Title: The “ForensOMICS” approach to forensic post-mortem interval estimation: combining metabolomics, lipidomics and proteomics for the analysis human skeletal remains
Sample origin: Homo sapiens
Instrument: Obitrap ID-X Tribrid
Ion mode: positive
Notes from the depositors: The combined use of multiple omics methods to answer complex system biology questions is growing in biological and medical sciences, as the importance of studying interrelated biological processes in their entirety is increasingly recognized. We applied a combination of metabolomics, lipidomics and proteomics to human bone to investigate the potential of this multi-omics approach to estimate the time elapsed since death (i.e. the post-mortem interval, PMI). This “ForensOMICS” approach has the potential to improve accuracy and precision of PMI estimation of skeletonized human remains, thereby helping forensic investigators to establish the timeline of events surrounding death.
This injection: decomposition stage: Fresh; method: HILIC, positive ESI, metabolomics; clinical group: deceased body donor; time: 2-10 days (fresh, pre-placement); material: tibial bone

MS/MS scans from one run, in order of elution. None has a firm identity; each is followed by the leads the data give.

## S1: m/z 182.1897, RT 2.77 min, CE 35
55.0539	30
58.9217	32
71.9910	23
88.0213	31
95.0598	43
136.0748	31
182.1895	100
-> Ion formula probably C12H24N+.

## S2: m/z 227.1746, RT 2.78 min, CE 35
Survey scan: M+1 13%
55.0538	18 C4H7+
69.0694	5 C5H9+
79.0538	4 C6H7+
83.0850	8 C6H11+
85.0643	13 C5H9O+
96.0802	9 C6H10N+
100.1115	100 C6H14N+
107.0849	3
114.0907	10 C6H12NO+
128.0698	5 C6H10NO2+
149.0954	5 C10H13O+
166.1220	5 C10H16NO+
209.1639	20 C12H21N2O+
227.1744	39 C12H23N2O2+ (precursor)
-> Ion formula probably C12H23N2O2+. Confidence 0.86.

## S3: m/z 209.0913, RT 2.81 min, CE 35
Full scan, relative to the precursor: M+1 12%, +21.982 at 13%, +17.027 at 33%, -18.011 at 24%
55.0539	2
70.0647	3
91.0538	2
93.0696	2
103.0537	9 C8H7+
108.0802	3
112.0384	2
120.0802	100 C8H10N+
131.0484	3
149.0955	2
163.0864	3
166.0855	8 C9H12NO2+
181.0961	2
209.0910	2 C10H13N2O3+ (precursor)
-> [M+H]+ of C10H12N2O3; best candidate, uncertain: N-carbamoylphenylalanine, NC(=O)NC(Cc1ccccc1)C(=O)O. Class: Carboxylic acids and derivatives. Confidence 0.66.
Candidates for C10H12N2O3 [M+H]+, with the chance of each: N-carbamoylphenylalanine, NC(=O)NC(Cc1ccccc1)C(=O)O (0.66); not listed (0.34)

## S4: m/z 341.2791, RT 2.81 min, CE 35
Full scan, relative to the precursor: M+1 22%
70.0647	14 C4H8N+
86.0961	6 C5H12N+
88.0752	5 C4H10NO+
125.0845	4
129.1229	5
143.9403	6
247.7911	5
303.9177	4
341.2791	100 C19H37N2O3+ (precursor)
-> Ion formula probably C19H37N2O3+. Confidence 0.74.
Candidates for C19H36N2O3 [M+H]+, with the chance of each: CCCCCCCCCCCC1=NCCN1CCOCCC(=O)O (0.27); not listed (0.73)

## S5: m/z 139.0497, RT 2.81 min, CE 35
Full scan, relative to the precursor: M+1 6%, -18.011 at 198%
66.0335	8 C4H4N+
93.0443	45 C5H5N2+
121.0391	100 C6H5N2O+
139.0496	2 C6H7N2O2+ (precursor)
-> [M+H]+ of C6H6N2O2; probably Urocanic acid, O=C(O)C=Cc1cnc[nH]1 or a near isomer. Class: Azoles. Confidence 0.74.
Candidates for C6H6N2O2 [M+H]+, with the chance of each: Urocanic acid, O=C(O)C=Cc1cnc[nH]1 (0.20); not listed (0.80)

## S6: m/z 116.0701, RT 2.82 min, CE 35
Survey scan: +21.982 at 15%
53.9198	3
54.0118	3
70.0647	100 C4H8N+
98.0596	4 C5H8NO+
116.0699	16 C5H10NO2+ (precursor)
-> Likely formula C5H9NO2 ([M+H]+, ion C5H10NO2+). Class: Carboxylic acids and derivatives. Confidence 0.78.
Candidates for C5H9NO2 [M+H]+, with the chance of each: Proline, O=C(O)C1CCCN1 (0.15); not listed (0.85)

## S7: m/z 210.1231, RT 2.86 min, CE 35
61.0901	16
64.9199	14
67.0604	14
70.0647	100 C4H8N+
72.0803	20 C4H10N+
84.0804	22 C5H10N+
114.0540	21 C5H8NO2+
137.1066	19 C8H13N2+
139.0496	71 C6H7N2O2+
139.0859	22 C7H11N2O+
165.1015	56 C9H13N2O+
182.1575	15
187.0428	14
210.1230	91 C10H16N3O2+ (precursor)
-> Likely formula C10H15N3O2 ([M+H]+, ion C10H16N3O2+). Confidence 0.70.

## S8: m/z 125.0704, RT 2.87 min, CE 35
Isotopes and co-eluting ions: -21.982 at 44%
66.0333	9 C4H4N+
68.0489	9 C4H6N+
69.0443	9 C3H5N2+
82.0144	6
83.0599	28 C4H7N2+
84.0440	24 C4H6NO+
107.0598	38 C6H7N2+
110.0833	7
125.0704	100 C6H9N2O+ (precursor)
-> Ion formula C6H9N2O+; adduct and structure open. A better scan would help confirm this. Confidence 0.97.

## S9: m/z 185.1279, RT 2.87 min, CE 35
58.9424	17
82.0646	17 C5H8N+
84.0803	49 C5H10N+
96.0803	48 C6H10N+
98.9607	27
99.9687	16
111.0910	93 C6H11N2+
114.0543	20 C5H8NO2+
116.9713	99
117.9791	100
124.0751	43 C7H10NO+
125.0703	70 C6H9N2O+
139.0859	83 C7H11N2O+
167.0807	59
-> Likely formula C9H16N2O2 ([M+H]+, ion C9H17N2O2+). A better scan would help confirm this. Confidence 0.76.
Candidates for C9H16N2O2 [M+H]+, with the chance of each: N-[3-(2-oxopyrrolidin-1-yl)propyl]acetamide, CC(=O)NCCCN1CCCC1=O (0.25); not listed (0.75)

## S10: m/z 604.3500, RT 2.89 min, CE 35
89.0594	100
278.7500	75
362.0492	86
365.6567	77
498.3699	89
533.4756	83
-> Ion formula probably C26H54NO14+. A better scan would help confirm this. Some main peaks are unassigned, so the spectrum may be mixed.

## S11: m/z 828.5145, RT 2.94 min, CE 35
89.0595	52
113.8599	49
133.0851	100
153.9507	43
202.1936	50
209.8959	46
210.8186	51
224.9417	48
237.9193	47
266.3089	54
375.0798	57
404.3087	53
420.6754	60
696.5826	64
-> Ion formula probably C36H78NO19+. A better scan would help confirm this. Some main peaks are unassigned, so the spectrum may be mixed.

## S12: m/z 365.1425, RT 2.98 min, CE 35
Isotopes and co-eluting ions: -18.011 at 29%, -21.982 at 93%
70.0644	4 C4H8N+
71.0373	3
82.9746	3
87.9764	4
125.0094	3
162.0492	11 C4H8N3O4+
177.9744	3
192.8325	4
205.0553	21 C5H9N4O5+
248.0992	4 C10H15N3NaO3+
289.7895	4
335.1729	3
365.1428	100 C14H22N4NaO6+ (precursor)
-> Likely formula C14H22N4O6 ([M+Na]+, ion C14H22N4NaO6+). This ion alone may not settle the call. Confidence 0.85.

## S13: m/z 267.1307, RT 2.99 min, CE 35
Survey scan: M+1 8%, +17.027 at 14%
63.0851	1
98.9835	5
108.9970	1
207.0980	3 C10H16NaO3+
224.1244	2 C10H19NNaO3+
251.8840	1
267.1303	100 C11H20N2NaO4+ (precursor)
-> Ion formula probably C11H20N2NaO4+. Confidence 0.67.
Candidates for C11H20N2O4 [M+Na]+, with the chance of each: 10-(carbamoylamino)-10-oxodecanoic acid, NC(=O)NC(=O)CCCCCCCCC(=O)O (0.10); not listed (0.90)

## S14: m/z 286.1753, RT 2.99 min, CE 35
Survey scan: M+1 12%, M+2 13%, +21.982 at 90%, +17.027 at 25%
59.0601	6 C2H7N2+
70.0647	35 C4H8N+
72.0803	6 C4H10N+
81.0695	7 C6H9+
85.0279	6 C4H5O2+
86.0596	100 C4H8NO+
86.0960	41 C5H12N+
88.0752	53 C4H10NO+
98.0595	62 C5H8NO+
126.0545	6 C6H8NO2+
143.0808	9 C6H11N2O2+
145.0965	16 C6H13N2O2+
184.1325	20 C10H18NO2+
212.1274	22 C11H18NO3+
-> Likely formula C13H23N3O4 ([M+H]+, ion C13H24N3O4+). Confidence 0.77.

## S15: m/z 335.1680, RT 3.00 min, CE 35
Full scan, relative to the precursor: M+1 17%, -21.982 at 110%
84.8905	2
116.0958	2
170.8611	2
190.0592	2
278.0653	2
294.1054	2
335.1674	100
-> Ion formula C14H24N4NaO4+; adduct and structure open. This ion alone may not settle the call.

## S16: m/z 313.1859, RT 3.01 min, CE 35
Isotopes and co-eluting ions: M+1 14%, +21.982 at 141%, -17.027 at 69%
70.0647	73 C4H8N+
86.0959	5 C5H12N+
98.0595	100 C5H8NO+
101.0593	4 C5H9O2+
112.0751	10 C6H10NO+
115.0862	5 C5H11N2O+
126.0544	43 C6H8NO2+
140.0704	10 C7H10NO2+
143.0807	4 C6H11N2O2+
169.0962	6 C8H13N2O2+
188.0575	5
211.1062	9 C10H15N2O3+
211.1432	52 C11H19N2O2+
239.1380	9 C12H19N2O3+
-> Likely formula C14H24N4O4 ([M+H]+, ion C14H25N4O4+). Class: Carboxylic acids and derivatives. Confidence 0.77.
Candidates for C14H24N4O4 [M+H]+, with the chance of each: CC(C)CC(NC(=O)C1CCCN1C=O)C(=O)NCC(N)=O (0.12); CCC(C)C(NC(=O)C1CCCN1C=O)C(=O)NCC(N)=O (in silico) (0.04); not listed (0.84)

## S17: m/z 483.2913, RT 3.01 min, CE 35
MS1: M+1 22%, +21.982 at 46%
70.0648	2
73.0280	3
84.0439	12 C4H6NO+
86.0959	43 C5H12N+
89.0592	8
114.9192	2
129.0652	4
131.1172	3
133.0855	3
141.0650	3
197.1275	100 C10H17N2O2+
225.1224	57 C11H17N2O3+
242.0985	2
242.1488	19 C11H20N3O3+
-> Ion formula probably C22H39N6O6+. Confidence 0.78.
Candidates for C11H19N3O3 [2M+H]+, with the chance of each: CC(C)CC(NC(=O)C1CCC(=O)N1)C(N)=O (0.30); CC(C)CC1NC(=O)C(CCC(N)=O)NC1=O (0.12); not listed (0.58)

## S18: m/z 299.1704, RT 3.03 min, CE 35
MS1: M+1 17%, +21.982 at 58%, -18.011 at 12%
60.0788	5
65.9331	7
70.0647	24 C4H8N+
79.0762	6
98.0595	100 C5H8NO+
103.0861	62 C4H11N2O+
126.0544	51 C6H8NO2+
140.0633	5
143.8826	7
148.8990	5
169.0965	43 C8H13N2O2+
169.9433	6
179.2224	5
197.0912	38 C9H13N2O3+
-> Likely formula C13H22N4O4 ([M+H]+, ion C13H23N4O4+). Class: Carboxylic acids and derivatives. Confidence 0.83.

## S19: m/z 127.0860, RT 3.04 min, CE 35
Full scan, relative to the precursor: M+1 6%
85.0756	100 C4H9N2+
86.0595	1
127.0860	2 C6H11N2O+ (precursor)
-> Likely formula C6H10N2O ([M+H]+, ion C6H11N2O+). A better scan would help confirm this. Confidence 0.80.

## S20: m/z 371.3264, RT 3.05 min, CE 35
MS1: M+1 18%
71.0851	2
85.1007	2
95.0852	2
211.2042	1
268.2621	100 C17H34NO+
-> Ion formula probably C21H43N2O3+. Confidence 0.77.

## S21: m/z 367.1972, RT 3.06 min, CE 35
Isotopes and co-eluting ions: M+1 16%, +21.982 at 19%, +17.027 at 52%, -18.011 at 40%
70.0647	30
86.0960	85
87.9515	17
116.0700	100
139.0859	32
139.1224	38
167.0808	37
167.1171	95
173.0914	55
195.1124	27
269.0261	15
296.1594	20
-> Tentative formulas, best first: C17H27N4O5+ (90% of fragment height).

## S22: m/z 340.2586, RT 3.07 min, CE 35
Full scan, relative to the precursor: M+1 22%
69.0694	10 C5H9+
70.0647	5 C4H8N+
96.0801	40 C6H10N+
107.0725	4
113.1066	19 C6H13N2+
114.0906	55 C6H12NO+
133.0751	9 C8H9N2+
144.0802	5 C10H10N+
209.1638	63 C12H21N2O+
226.1907	4
227.1743	25 C12H23N2O2+
322.1536	5
322.2475	100 C18H32N3O2+
340.2583	100 C18H34N3O3+ (precursor)
-> [M+H]+ of C18H33N3O3, probably O=C1CCCCCNC(=O)CCCCCNC(=O)CCCCCN1. Class: Lactams. Confidence 0.75.
Candidates for C18H33N3O3 [M+H]+, with the chance of each: O=C1CCCCCNC(=O)CCCCCNC(=O)CCCCCN1 (0.75); not listed (0.25)

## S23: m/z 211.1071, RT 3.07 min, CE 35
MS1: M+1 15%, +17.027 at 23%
57.0174	2
68.0491	8 C4H6N+
70.0647	58 C4H8N+
81.0693	2 C6H9+
86.0595	36 C4H8NO+
93.1206	2
98.0594	32 C5H8NO+
114.0543	21 C5H8NO2+
121.8409	2
165.1015	9 C9H13N2O+
190.0518	2
211.1068	100 C10H15N2O3+ (precursor)
-> Tentatively Cyclic-Pro-hyp, O=C1C2CC(O)CN2C(=O)C2CCCN12 or a related isomer (C10H14N2O3, [M+H]+). Class: Carboxylic acids and derivatives. Confidence 0.59.
Candidates for C10H14N2O3 [M+H]+, with the chance of each: Cyclic-Pro-hyp, O=C1C2CC(O)CN2C(=O)C2CCCN12 (0.59); not listed (0.41)

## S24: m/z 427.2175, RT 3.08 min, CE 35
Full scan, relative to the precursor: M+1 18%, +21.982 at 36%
70.0647	10 C4H8N+
116.0700	33 C5H10NO2+
127.0860	3
128.0700	100 C6H10NO2+
156.0651	7 C7H10NO3+
162.1169	3
173.0913	46 C7H13N2O3+
190.9817	4
227.1380	36 C11H19N2O3+
255.1328	18 C12H19N2O4+
299.1977	3
312.1540	10 C14H22N3O5+
324.3256	7
402.7823	3
-> Ion formula probably C19H31N4O7+. Confidence 0.57.

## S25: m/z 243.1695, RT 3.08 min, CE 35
56.0493	4 C3H6N+
57.0696	3
70.0647	79 C4H8N+
84.0440	85 C4H6NO+
86.0596	7 C4H8NO+
86.0960	100 C5H12N+
116.0700	3
129.0653	4 C5H9N2O2+
132.1013	26 C6H14NO2+
141.0652	11 C6H9N2O2+
146.1173	3
197.1277	24 C10H17N2O2+
198.1311	3
243.1691	8 C12H23N2O3+ (precursor)
-> Ion formula probably C12H23N2O3+. Confidence 0.83. The spectrum may be mixed.

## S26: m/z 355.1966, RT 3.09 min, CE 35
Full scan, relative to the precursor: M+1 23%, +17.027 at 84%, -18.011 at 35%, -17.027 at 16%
70.0647	39 C4H8N+
72.0803	100 C4H10N+
86.0960	58 C5H12N+
100.0753	44 C5H10NO+
101.0699	25 C4H9N2O+
115.0056	24
115.0730	27
157.0967	36 C7H13N2O2+
185.0914	85 C8H13N2O3+
193.9591	26
242.1125	64 C10H16N3O4+
256.1284	71 C11H18N3O4+
-> Ion formula probably C16H27N4O5+. Confidence 0.58.

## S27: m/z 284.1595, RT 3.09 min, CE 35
68.0491	26 C4H6N+
70.0647	100 C4H8N+
84.0438	14 C4H6NO+
86.0595	27 C4H8NO+
86.0960	33 C5H12N+
89.0593	14 C4H9O2+
97.0643	17 C6H9O+
114.0544	51 C5H8NO2+
125.0704	18 C6H9N2O+
128.0700	50 C6H10NO2+
142.0487	13 C6H8NO3+
153.0651	12 C7H9N2O2+
182.1170	17 C10H16NO2+
213.0863	16 C9H13N2O4+
-> Ion formula probably C13H22N3O4+. Confidence 0.57. The spectrum may be mixed.

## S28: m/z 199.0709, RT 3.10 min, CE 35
55.0540	18 C4H7+
68.0491	23 C4H6N+
69.0695	11 C5H9+
72.0439	15 C3H6NO+
74.0960	100
83.0487	10 C5H7O+
86.0597	16 C4H8NO+
86.0960	17
100.0751	27 C5H10NO+
112.0751	30 C6H10NO+
114.0543	57 C5H8NO2+
139.1104	11
142.0493	20 C6H8NO3+
153.1015	10
-> Ion formula C8H11N2O4+; adduct and structure open. A better scan would help confirm this. Confidence 0.97. The spectrum may be mixed.

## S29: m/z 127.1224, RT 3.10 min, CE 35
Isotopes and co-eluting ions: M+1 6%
53.0383	1
55.0413	3
58.0649	1
70.0647	1
81.0330	1
82.0647	1
84.0678	28
85.0278	1
85.0756	19 C4H9N2+
97.0756	3 C5H9N2+
109.0279	1
111.0910	1
112.0989	1
127.1224	100 C7H15N2+ (precursor)
-> [M+H]+ of C7H14N2; best candidate, uncertain: 2-butyl-4,5-dihydro-1H-imidazole, CCCCC1=NCCN1. Confidence 0.52.
Candidates for C7H14N2 [M+H]+, with the chance of each: 2-butyl-4,5-dihydro-1H-imidazole, CCCCC1=NCCN1 (0.52); 4-butyl-2,3-dihydro-1H-imidazole, CCCCC1=CNCN1 (0.05); not listed (0.43)
